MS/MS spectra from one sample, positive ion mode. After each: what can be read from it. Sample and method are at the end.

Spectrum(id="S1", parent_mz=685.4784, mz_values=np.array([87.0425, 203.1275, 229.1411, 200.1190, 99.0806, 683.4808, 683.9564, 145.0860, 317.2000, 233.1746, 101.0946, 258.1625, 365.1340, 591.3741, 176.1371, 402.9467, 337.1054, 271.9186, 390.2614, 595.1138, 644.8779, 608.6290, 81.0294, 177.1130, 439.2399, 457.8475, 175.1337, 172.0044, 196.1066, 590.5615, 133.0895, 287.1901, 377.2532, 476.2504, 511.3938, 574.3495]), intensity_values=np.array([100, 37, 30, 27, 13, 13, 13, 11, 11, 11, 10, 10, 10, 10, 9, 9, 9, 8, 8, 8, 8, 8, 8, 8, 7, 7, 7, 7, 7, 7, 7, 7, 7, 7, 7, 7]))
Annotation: By mass alone: 145.0860 C7H13O3+, 99.0806 C6H11O+. Retention time: 8.5 min.

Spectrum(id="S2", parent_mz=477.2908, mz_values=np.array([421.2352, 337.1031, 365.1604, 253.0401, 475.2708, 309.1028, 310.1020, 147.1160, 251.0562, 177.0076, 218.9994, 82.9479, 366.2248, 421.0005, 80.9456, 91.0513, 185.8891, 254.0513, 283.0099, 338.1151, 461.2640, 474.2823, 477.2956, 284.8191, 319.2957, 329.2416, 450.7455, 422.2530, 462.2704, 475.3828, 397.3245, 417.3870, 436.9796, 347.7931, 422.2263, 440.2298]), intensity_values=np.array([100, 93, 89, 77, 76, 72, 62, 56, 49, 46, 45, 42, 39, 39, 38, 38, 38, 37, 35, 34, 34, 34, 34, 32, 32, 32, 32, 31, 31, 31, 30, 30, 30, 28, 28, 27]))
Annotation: Mass differences fit HPO3 to 397.3245. By mass alone: 147.1160 C11H15+. Retention time: 8.9 min.

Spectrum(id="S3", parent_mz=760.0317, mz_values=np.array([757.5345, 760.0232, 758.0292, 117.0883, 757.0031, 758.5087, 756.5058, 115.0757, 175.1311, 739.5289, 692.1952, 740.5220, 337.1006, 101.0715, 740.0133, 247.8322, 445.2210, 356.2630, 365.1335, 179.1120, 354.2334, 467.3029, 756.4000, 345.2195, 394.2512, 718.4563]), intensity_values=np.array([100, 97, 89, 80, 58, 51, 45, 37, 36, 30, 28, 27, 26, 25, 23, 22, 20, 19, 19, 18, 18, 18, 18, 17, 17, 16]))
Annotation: By mass alone: 115.0757 C6H11O2+, 101.0715 C4H9N2O+. Retention time: 9.3 min.

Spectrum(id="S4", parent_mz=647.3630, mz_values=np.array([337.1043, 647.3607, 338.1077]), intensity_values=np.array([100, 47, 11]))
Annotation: Unassigned. Retention time: 9.6 min.

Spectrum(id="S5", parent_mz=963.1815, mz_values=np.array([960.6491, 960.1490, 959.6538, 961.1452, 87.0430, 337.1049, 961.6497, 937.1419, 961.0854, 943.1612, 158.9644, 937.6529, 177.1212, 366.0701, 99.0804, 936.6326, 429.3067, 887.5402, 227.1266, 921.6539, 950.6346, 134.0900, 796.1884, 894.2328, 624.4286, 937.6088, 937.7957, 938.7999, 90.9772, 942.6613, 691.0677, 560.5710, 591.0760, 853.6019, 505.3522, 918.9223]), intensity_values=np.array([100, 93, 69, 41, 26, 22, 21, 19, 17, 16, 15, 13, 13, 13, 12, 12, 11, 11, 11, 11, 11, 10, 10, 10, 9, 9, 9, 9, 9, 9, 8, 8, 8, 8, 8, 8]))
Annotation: By mass alone: 99.0804 C6H11O+, 87.0430 C4H7O2+. Retention time: 10.7 min.

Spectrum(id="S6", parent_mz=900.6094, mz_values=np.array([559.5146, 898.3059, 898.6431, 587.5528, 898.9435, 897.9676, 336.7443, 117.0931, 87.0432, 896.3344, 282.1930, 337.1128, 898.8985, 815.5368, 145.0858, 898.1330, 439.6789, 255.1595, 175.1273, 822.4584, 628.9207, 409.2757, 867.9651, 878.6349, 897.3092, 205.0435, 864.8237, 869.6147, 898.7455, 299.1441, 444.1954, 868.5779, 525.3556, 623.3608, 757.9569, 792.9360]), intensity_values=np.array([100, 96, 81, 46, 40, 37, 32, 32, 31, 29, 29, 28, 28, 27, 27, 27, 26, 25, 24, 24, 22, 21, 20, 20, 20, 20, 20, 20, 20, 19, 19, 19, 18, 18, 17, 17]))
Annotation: By mass alone: 145.0858 C7H13O3+, 87.0432 C4H7O2+. Retention time: 10.8 min.

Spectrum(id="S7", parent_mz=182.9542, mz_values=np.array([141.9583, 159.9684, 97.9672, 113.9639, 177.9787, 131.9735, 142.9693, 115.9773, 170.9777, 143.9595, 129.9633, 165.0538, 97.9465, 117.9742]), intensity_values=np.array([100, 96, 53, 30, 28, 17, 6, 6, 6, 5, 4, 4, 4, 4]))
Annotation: Likely inorganic or metal-containing ion. Retention time: 12.0 min.

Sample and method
MS platform: maXis
Run type: blank
Project: Danone fermentation study
Keywords: fecal, fermentation, fermented foods
